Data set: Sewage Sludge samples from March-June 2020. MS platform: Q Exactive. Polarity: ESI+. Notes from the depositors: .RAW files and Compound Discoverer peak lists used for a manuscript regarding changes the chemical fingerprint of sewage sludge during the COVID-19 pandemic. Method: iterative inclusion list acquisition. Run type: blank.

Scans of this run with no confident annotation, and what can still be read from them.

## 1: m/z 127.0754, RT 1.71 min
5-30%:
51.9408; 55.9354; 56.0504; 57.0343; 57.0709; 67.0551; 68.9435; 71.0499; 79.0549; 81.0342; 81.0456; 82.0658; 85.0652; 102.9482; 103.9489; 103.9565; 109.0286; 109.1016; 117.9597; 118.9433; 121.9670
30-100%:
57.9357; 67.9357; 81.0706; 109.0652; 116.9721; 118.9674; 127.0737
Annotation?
Precursor loses H2O to 109.0652, C2H2O to 85.0652, CH2O2 to 81.0706, C2H6O to 81.0342.

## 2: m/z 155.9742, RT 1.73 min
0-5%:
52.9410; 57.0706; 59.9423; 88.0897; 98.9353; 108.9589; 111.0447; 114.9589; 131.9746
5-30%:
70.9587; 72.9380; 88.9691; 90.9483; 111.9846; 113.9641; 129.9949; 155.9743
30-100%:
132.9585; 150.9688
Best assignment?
Likely inorganic or metal-containing ion.

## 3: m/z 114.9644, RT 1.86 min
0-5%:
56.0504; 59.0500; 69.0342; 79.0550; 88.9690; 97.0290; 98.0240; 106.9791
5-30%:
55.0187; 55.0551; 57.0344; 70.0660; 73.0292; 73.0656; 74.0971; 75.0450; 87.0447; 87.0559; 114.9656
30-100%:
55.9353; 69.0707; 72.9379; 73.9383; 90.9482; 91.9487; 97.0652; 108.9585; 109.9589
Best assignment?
Likely inorganic or metal-containing ion.
